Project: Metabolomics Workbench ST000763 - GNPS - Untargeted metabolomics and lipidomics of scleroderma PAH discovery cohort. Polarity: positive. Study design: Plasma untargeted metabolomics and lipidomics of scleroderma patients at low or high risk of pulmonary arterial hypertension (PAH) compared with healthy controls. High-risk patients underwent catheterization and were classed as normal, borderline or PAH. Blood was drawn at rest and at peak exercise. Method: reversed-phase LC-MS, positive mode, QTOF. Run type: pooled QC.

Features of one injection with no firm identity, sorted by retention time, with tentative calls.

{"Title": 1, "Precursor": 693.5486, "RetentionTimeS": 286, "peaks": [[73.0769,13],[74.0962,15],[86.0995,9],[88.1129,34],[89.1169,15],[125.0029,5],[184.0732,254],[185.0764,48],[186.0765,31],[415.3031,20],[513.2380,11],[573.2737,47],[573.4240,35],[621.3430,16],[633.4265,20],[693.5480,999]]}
Fragments with one fitting formula: 88.1129 C5H14N+, 74.0962 C4H12N+, 73.0769 C3H9N2+.

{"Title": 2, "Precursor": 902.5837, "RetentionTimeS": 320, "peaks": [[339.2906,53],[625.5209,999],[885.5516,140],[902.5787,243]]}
Tentative composition C45H85NNaO15+. This ion alone may not settle the call. (p = 0.61).
Fragment ions: 339.2906: C21H39O3+; 902.5787: precursor

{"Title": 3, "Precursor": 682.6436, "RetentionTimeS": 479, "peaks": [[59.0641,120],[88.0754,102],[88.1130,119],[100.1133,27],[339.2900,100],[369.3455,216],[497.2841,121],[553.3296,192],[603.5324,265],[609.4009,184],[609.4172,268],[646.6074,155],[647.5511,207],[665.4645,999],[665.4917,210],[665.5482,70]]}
Fragments with one fitting formula: 88.1130 C5H14N+, 88.0754 C4H10NO+.
